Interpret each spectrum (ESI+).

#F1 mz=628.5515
116.0510 477
144.1735 468
355.2844 999 C21H39O4+
401.2352 418
445.7748 439
What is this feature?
Tentative composition C37H74NO6+. Likely class: Glycerolipids. Confidence 0.82. tR 1.2 min.

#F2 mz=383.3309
79.0544 34 C6H7+
81.0697 156 C6H9+
83.0854 52 C6H11+
95.0855 61 C7H11+
107.0493 42 C7H7O+
114.9927 35
207.9368 41
251.7578 37
383.3309 999 C27H43O+ (precursor)
What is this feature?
Ion C27H43O+, likely [M+H]+ of C27H42O; structure open. Confidence 0.73. tR 1.2 min.
Candidates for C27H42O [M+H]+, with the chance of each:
0.27 3,5-cholestadien-7-one, CC(C)CCCC(C)C1CCC2C3C(=O)C=C4C=CCCC4(C)C3CCC12C
0.09 CC(C)CCCC(C)C1CCC2C3C(C=O)=C4C=CCCC4(C)C3CCC12C
0.04 CC(C)CCCC(C)C1CCC2C3CC=C4C(=O)C=CCC4(C)C3CCC12C
0.03 CCCCCC1CCC(COc2ccc(C3C=CC(CCC)CC3)cc2)CC1
0.57 not listed

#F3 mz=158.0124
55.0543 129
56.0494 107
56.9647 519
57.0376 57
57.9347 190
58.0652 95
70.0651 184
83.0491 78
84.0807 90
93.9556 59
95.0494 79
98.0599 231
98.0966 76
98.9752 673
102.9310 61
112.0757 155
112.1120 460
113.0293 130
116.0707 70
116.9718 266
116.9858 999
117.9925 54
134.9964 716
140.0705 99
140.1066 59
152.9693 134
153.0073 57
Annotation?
Likely calcium adduct ion: CaC4H8NO3+. Confidence 0.71. tR 1.2 min.

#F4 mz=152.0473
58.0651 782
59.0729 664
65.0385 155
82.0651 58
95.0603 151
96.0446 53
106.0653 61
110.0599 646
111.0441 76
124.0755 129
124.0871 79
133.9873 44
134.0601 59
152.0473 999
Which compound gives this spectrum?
By mass alone: 111.0441 C6H7O2+, 96.0446 C5H6NO+, 58.0651 C3H8N+. tR 1.3 min.

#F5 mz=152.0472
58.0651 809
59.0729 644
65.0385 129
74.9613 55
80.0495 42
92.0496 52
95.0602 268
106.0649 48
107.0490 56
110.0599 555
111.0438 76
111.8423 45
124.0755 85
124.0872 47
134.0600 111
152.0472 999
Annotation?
By mass alone: 111.0438 C6H7O2+, 107.0490 C7H7O+, 80.0495 C5H6N+, 58.0651 C3H8N+. tR 1.1 min.

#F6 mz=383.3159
81.0699 999 C6H9+
95.0853 231 C7H11+
105.0697 314 C8H9+
130.0622 253
190.1229 273
211.2621 230
Which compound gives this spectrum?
Ion formula C23H43O4+; adduct and structure open. This scan alone may not settle the call. Confidence 0.93. tR 1.2 min.

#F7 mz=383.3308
71.0855 49 C5H11+
81.0697 141 C6H9+
95.0854 44 C7H11+
100.0852 37
109.1011 36 C8H13+
110.1331 32
157.9024 34
279.8522 36
289.6965 36
332.9320 35
383.3309 999 C27H43O+ (precursor)
Best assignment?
Tentative composition C27H43O+. Confidence 0.73. tR 1.3 min.
Candidates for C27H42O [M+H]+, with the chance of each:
0.26 3,5-cholestadien-7-one, CC(C)CCCC(C)C1CCC2C3C(=O)C=C4C=CCCC4(C)C3CCC12C
0.04 CC(C)CCCC(C)C1CCC2C3C(C=O)=C4C=CCCC4(C)C3CCC12C
0.03 COC1CC2C3CCC(C(C)CC4C=C4C)C3(C)CCC2C2(C)CCC3CC312
0.67 not listed

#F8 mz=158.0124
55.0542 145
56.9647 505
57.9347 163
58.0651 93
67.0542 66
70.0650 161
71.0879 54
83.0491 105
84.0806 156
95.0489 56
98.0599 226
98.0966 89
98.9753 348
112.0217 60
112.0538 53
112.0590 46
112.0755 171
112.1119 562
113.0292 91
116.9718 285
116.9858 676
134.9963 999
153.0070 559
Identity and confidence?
Likely calcium adduct ion: CaC4H8NO3+. Confidence 0.71. tR 1.1 min.

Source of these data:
Mass spectrometer: Orbitrap Fusion Lumos
Run type: blank
Method: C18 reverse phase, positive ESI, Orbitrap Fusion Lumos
Title: Bile salt hydrolase Inhibitor (GR-7) and Cholic acid (CA)/Deoxycholic Acid (DCA) treated Bifidobacterium Samples
Accession: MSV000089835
